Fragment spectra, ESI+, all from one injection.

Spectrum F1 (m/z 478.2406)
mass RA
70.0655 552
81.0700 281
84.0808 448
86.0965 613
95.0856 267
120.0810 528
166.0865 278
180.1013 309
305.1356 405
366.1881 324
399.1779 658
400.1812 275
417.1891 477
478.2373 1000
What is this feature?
By mass alone: 120.0810 C8H10N+, 95.0856 C7H11+, 86.0965 C5H12N+, 84.0808 C5H10N+, 81.0700 C6H9+, 70.0655 C4H8N+. Often a marker: 120.0810 (phenylalanine immonium), 86.0965 (leucine or isoleucine immonium), 84.0808 (lysine or pipecolate immonium); isomers are possible. Elutes at 3.0 min.

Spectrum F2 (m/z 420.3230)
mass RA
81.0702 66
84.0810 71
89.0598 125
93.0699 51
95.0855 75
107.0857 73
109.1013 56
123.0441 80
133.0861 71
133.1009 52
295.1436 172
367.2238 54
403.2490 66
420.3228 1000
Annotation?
By mass alone: 109.1013 C8H13+, 107.0857 C8H11+, 95.0855 C7H11+, 93.0699 C7H9+, 89.0598 C4H9O2+, 84.0810 C5H10N+, 81.0702 C6H9+. Often a marker: 89.0598 (polyethylene glycol unit), 84.0810 (lysine or pipecolate immonium); isomers are possible. Elutes at 3.1 min.

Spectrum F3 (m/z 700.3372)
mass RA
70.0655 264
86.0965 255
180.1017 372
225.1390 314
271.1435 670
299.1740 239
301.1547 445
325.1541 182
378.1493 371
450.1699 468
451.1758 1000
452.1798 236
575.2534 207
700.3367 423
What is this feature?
By mass alone: 86.0965 C5H12N+, 70.0655 C4H8N+. Often a marker: 86.0965 (leucine or isoleucine immonium), 70.0655 (proline immonium); isomers are possible. Elutes at 3.1 min.

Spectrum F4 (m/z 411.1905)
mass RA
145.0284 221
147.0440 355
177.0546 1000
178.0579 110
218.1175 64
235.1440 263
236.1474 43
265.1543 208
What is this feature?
[M+H]+ of C23H26N2O5, probably COc1cc(C=CC(=O)NCCCCNC(=O)C=Cc2ccc(O)cc2)ccc1O. Elutes at 3.1 min.
Peaks:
  145.0284 C9H5O2+
  147.0440 C9H7O2+ coumaroyl acylium
  177.0546 C10H9O3+ feruloyl acylium
  218.1175 C13H16NO2+ from *CCCCNC(=O)C=Cc1ccc(O)cc1
  235.1440 C13H19N2O2+ from *NCCCCNC(=O)C=Cc1ccc(O)cc1
  265.1543 C14H21N2O3+
Candidates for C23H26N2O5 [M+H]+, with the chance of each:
  COc1cc(C=CC(=O)NCCCCNC(=O)C=Cc2ccc(O)cc2)ccc1O 72%
  Coumaroyl feruloylputrescine, COc1cc(C=CC(=O)N(CCCCN)C(=O)C=Cc2ccc(O)cc2)ccc1O 4%
  not listed 24%

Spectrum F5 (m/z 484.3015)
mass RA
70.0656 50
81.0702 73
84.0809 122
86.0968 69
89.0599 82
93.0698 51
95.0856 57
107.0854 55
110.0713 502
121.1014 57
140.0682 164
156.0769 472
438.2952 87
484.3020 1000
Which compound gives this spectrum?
Ion C24H42N3O7+, likely [M+H]+ of C24H41N3O7; structure open. A better scan would help confirm this. Elutes at 3.0 min.
Peaks:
  70.0656 C4H8N+
  81.0702 C6H9+
  84.0809 C5H10N+
  86.0968 C5H12N+
  93.0698 C7H9+
  95.0856 C7H11+
  107.0854 C8H11+
  110.0713 C5H8N3+
  156.0769 C6H10N3O2+
  438.2952 C23H40N3O5+ (CH2O2 lost)
  484.3020 C24H42N3O7+ precursor

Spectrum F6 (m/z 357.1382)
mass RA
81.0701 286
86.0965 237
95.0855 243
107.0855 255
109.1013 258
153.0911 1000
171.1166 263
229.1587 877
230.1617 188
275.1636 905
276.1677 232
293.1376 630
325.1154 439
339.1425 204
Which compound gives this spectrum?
By mass alone: 171.1166 C13H15+, 109.1013 C8H13+, 107.0855 C8H11+, 95.0855 C7H11+, 86.0965 C5H12N+, 81.0701 C6H9+. Often a marker: 86.0965 (leucine or isoleucine immonium); isomers are possible. Elutes at 3.0 min.

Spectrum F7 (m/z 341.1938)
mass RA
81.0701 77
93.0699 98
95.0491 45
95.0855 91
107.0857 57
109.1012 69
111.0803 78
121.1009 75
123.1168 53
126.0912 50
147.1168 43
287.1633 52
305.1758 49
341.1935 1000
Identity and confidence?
Neutral losses: 3 H2O to 287.1633. By mass alone: 147.1168 C11H15+, 123.1168 C9H15+, 109.1012 C8H13+, 107.0857 C8H11+, 95.0855 C7H11+, 93.0699 C7H9+, 81.0701 C6H9+. Elutes at 3.1 min.

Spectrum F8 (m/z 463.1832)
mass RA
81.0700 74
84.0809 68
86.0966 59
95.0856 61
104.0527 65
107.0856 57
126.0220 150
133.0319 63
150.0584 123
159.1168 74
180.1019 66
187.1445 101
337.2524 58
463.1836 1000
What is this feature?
[M+Na]+ of C24H28N2O6; best candidate, uncertain: Diferuloyl putrescine, COc1cc(C=CC(=O)NCCCCNC(=O)C=Cc2ccc(O)c(OC)c2)ccc1O. A better scan would help confirm this. Elutes at 3.1 min.
Peaks:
  81.0700 C6H9+
  84.0809 C5H10N+
  86.0966 C5H12N+
  95.0856 C7H11+
  107.0856 C8H11+
  159.1168 C12H15+
  180.1019 C10H14NO2+
  463.1836 C24H28N2NaO6+ precursor
Candidates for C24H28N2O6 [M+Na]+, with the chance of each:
  Diferuloyl putrescine, COc1cc(C=CC(=O)NCCCCNC(=O)C=Cc2ccc(O)c(OC)c2)ccc1O 58%
  COc1ccc(C=CC(=O)NCCCCNC(=O)C=Cc2ccc(OC)c(O)c2)cc1O 4%
  not listed 38%

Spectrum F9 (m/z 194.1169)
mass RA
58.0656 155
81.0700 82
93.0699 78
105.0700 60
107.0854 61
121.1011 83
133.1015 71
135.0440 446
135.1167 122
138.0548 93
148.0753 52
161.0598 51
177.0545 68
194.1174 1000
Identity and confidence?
Ion C11H16NO2+, likely [M+H]+ of C11H15NO2; structure open. Elutes at 3.0 min.
Peaks:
  58.0656 C3H8N+
  81.0700 C6H9+
  93.0699 C7H9+
  105.0700 C8H9+ (C3H7NO2 lost)
  107.0854 C8H11+ (C3H5NO2 lost)
  135.0440 C8H7O2+ (C3H9N lost)
  135.1167 C10H15+ (CHNO2 lost)
  138.0548 C7H8NO2+ (C4H8 lost)
  148.0753 C9H10NO+ (C2H6O lost)
  194.1174 C11H16NO2+ precursor

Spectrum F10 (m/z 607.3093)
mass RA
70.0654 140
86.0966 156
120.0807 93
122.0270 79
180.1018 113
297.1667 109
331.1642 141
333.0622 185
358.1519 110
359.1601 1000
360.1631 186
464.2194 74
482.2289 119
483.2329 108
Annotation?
Ion C33H43N4O7+, likely [M+H]+ of C33H42N4O7; structure open. Elutes at 3.0 min.
Peaks:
  70.0654 C4H8N+
  86.0966 C5H12N+
  120.0807 C8H10N+
  180.1018 C10H14NO2+
  297.1667 C11H25N2O7+
  331.1642 C18H23N2O4+
  333.0622 C17H9N4O4+
  358.1519 C19H22N2O5+•
  359.1601 C19H23N2O5+
  482.2289 C26H32N3O6+

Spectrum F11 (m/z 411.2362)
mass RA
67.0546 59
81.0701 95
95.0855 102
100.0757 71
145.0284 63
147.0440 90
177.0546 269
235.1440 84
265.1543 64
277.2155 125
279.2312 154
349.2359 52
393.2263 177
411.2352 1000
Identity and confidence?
Neutral losses: H2O to 393.2263. By mass alone: 95.0855 C7H11+, 81.0701 C6H9+, 67.0546 C5H7+. Tentative formulas, best first: C23H31N4O3+ (score 0.10, explains 96%). Elutes at 3.2 min.

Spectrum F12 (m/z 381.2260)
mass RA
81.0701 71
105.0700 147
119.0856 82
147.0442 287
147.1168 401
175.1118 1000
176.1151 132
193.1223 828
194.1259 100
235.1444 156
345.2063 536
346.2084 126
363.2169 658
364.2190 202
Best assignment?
Ion C21H33O6+, likely [M+H]+ of C21H32O6; structure open. Elutes at 3.1 min.
Peaks:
  81.0701 C6H9+
  105.0700 C8H9+
  119.0856 C9H11+
  147.0442 C9H7O2+
  147.1168 C11H15+
  175.1118 C12H15O+
  193.1223 C12H17O2+
  345.2063 C21H29O4+ (2 H2O lost)
  363.2169 C21H31O5+ (H2O lost)

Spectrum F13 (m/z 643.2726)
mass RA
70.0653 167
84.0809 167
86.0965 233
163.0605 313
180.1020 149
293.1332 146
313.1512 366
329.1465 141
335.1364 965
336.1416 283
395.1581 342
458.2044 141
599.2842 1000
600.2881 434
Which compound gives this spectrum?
Ion C33H40N4NaO8+, likely [M+Na]+ of C33H40N4O8; structure open. Elutes at 3.1 min.
Peaks:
  70.0653 C4H8N+
  84.0809 C5H10N+
  86.0965 C5H12N+
  180.1020 C10H14NO2+
  599.2842 C32H40N4NaO6+ (CO2 lost)

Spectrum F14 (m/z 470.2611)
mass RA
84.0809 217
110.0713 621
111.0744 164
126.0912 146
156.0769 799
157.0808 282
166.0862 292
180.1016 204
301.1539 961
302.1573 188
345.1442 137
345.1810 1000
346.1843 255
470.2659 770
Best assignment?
By mass alone: 84.0809 C5H10N+. Often a marker: 84.0809 (lysine or pipecolate immonium); isomers are possible. Elutes at 3.0 min.

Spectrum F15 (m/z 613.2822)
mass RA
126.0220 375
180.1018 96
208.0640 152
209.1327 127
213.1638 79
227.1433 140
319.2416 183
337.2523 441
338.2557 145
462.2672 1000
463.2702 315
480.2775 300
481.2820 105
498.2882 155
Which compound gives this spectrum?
[M+NH4]+ of C26H45NO10S2; a weak lead is 3-Sulfocholyltaurine, CC(CCC(=O)NCCS(=O)(=O)O)C1CCC2C3C(O)CC4CC(OS(=O)(=O)O)CCC4(C)C3CC(O)C12C or something close to it. Likely class: Steroids and steroid derivatives. Elutes at 3.1 min.
Peaks:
  126.0220 C2H8NO3S+
  180.1018 C10H14NO2+
  208.0640 C7H14NO4S+
  213.1638 C16H21+
  227.1433 C16H19O+
  462.2672 C22H40NO9+
  480.2775 C22H42NO10+
Candidates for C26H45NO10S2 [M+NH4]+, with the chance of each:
  3-Sulfocholyltaurine, CC(CCC(=O)NCCS(=O)(=O)O)C1CCC2C3C(O)CC4CC(OS(=O)(=O)O)CCC4(C)C3CC(O)C12C 28%
  CC(CCC(=O)NCCS(=O)(=O)O)C1CCC2C3C(OS(=O)(=O)O)CC4CC(O)CCC4(C)C3CC(O)C12C 14%
  CC(CCC(=O)NCCS(=O)(=O)O)C1CCC2C3C(O)CC4CC(O)CCC4(C)C3CC(OS(=O)(=O)O)C12C (in silico) 3%
  not listed 55%

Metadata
Source: Mus musculus
MS platform: Q Exactive
Study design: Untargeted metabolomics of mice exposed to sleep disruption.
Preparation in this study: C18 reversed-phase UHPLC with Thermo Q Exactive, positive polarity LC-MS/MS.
Treatment: sleep disruption (group not specified)
Strain: C57BL/6N
Method: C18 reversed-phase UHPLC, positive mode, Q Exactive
Project: ONR MouseStudy
